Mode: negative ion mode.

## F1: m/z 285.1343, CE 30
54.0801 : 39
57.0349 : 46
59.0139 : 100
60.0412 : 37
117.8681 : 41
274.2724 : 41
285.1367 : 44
Tentative composition C14H21O6-. A better scan would help confirm this. The spectrum may be mixed. Eluted at 13.1 min.

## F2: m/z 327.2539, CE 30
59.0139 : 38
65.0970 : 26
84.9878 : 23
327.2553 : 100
Tentative composition C19H35O4-. The spectrum may be mixed. Eluted at 13.1 min.

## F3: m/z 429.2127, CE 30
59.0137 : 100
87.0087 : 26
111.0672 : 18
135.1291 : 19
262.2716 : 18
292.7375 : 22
The ion is C21H33O9-. A better scan would help confirm this. The spectrum may be mixed. Eluted at 13.1 min.

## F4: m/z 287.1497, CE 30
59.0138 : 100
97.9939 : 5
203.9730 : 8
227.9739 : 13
Tentative composition C14H23O6-. The spectrum may be mixed. Eluted at 13.1 min.

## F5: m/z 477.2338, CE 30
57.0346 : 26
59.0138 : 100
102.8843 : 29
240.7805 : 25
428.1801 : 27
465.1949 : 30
The ion is C22H37O11-. A better scan would help confirm this. The spectrum may be mixed. Eluted at 13.1 min.

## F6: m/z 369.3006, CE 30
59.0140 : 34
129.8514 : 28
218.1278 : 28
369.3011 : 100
The ion is C22H41O4-. The spectrum may be mixed. Eluted at 13.1 min.

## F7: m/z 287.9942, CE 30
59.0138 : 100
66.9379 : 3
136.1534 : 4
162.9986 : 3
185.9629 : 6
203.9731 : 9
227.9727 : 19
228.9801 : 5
Neutral losses: C2H4O2 to 227.9727. Formula candidates: C8H8N3O5P2-, score 0.63. If right, neutral C8H9N3O5P2, [M-H]-. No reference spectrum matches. Eluted at 13.1 min.

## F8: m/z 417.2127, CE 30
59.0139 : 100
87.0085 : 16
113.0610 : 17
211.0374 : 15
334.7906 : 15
The ion is C20H33O9-. A better scan would help confirm this. Eluted at 13.1 min.

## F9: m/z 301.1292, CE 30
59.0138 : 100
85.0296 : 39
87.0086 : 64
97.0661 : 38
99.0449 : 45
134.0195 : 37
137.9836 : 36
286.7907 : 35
The ion is C14H21O7-. A better scan would help confirm this. The spectrum may be mixed. Eluted at 13.1 min.

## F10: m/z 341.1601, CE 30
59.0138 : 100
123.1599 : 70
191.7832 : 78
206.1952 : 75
Tentative composition C17H25O7-. The spectrum may be mixed. Eluted at 13.1 min.

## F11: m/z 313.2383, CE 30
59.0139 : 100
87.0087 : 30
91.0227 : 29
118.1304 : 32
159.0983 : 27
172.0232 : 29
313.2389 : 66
The ion is C18H33O4-. A better scan would help confirm this. The spectrum may be mixed. Eluted at 13.1 min.

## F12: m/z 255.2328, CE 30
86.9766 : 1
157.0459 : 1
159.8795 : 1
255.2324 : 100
Tentative composition C16H31O2-. Possibly formed in the source. Eluted at 13.1 min.

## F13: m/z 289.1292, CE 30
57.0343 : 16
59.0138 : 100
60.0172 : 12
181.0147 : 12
The ion is C13H21O7-. A better scan would help confirm this. The spectrum may be mixed. Eluted at 13.2 min.

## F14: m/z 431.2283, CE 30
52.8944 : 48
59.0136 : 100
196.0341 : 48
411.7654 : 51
The ion is C21H35O9-. A better scan would help confirm this. Much of the strong signal is not assigned to this ion. Eluted at 13.2 min.

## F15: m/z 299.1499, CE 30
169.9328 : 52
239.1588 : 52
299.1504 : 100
The ion is C15H23O6-. A better scan would help confirm this. The spectrum may be mixed. Eluted at 13.2 min.

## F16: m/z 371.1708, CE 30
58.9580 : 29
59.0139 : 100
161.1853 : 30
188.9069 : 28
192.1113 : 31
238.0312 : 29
The ion is C18H27O8-. A better scan would help confirm this. Much of the strong signal is not assigned to this ion. The spectrum may be mixed. Eluted at 13.2 min.

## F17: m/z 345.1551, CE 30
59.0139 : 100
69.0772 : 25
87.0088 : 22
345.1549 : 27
Tentative composition C16H25O8-. The spectrum may be mixed. Eluted at 13.2 min.

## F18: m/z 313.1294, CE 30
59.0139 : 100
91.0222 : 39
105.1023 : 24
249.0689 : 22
Tentative composition C15H21O7-. A better scan would help confirm this. The spectrum may be mixed. Eluted at 13.2 min.

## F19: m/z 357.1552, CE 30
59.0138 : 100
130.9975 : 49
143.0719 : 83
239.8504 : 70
The ion is C17H25O8-. A better scan would help confirm this. The spectrum may be mixed. Eluted at 13.2 min.

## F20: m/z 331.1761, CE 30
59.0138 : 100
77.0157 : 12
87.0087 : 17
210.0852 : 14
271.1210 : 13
The ion is C16H27O7-. A better scan would help confirm this. The spectrum may be mixed. Eluted at 13.2 min.

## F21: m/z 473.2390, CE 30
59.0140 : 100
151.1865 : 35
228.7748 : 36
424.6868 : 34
Tentative composition C23H37O10-. A better scan would help confirm this. The spectrum may be mixed. Eluted at 13.2 min.

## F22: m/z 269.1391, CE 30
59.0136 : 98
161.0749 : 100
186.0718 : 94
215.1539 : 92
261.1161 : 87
Tentative composition C14H21O5-. A better scan would help confirm this. The spectrum may be mixed. Eluted at 13.2 min.

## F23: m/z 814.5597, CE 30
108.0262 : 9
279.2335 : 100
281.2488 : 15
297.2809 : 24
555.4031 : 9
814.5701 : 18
Likely the lipid PS 38:2 (C44H82NO10P, [M-H]-). Eluted at 13.2 min.

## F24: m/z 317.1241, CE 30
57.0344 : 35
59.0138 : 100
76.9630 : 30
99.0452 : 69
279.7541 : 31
The ion is C14H21O8-. A better scan would help confirm this. The spectrum may be mixed. Eluted at 13.2 min.

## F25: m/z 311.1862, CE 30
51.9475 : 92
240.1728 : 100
Tentative composition C17H27O5-. A better scan would help confirm this. The spectrum may be mixed. Eluted at 13.2 min.

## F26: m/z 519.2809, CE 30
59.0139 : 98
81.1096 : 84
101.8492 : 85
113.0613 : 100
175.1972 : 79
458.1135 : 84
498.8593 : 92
Tentative composition C25H43O11-. A better scan would help confirm this. Much of the strong signal is not assigned to this ion. Eluted at 13.2 min.

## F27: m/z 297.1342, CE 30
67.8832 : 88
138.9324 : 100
Tentative composition C15H21O6-. A better scan would help confirm this. The spectrum may be mixed. Eluted at 13.2 min.

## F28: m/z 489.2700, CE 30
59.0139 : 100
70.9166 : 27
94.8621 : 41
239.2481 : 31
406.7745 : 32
Tentative composition C24H41O10-. A better scan would help confirm this. Much of the strong signal is not assigned to this ion. The spectrum may be mixed. Eluted at 13.2 min.

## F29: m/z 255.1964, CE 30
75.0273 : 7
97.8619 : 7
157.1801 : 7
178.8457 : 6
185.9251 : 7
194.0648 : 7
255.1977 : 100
Tentative composition C15H27O3-. The spectrum may be mixed. Eluted at 13.2 min.

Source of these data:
Organism or sample type: Caenorhabditis elegans
Instrument: Thermo Orbitrap ID-X Tribrid
Study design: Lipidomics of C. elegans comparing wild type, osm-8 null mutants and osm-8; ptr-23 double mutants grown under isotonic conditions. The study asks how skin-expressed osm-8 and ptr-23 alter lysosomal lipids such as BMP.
Sample metadata: genotype: wild type; material: whole worms (day 1 adults); method: negative mode lipidomics, C18; time: day 1 adult; medium: NGM plates with OP50, 51 mM NaCl
Title: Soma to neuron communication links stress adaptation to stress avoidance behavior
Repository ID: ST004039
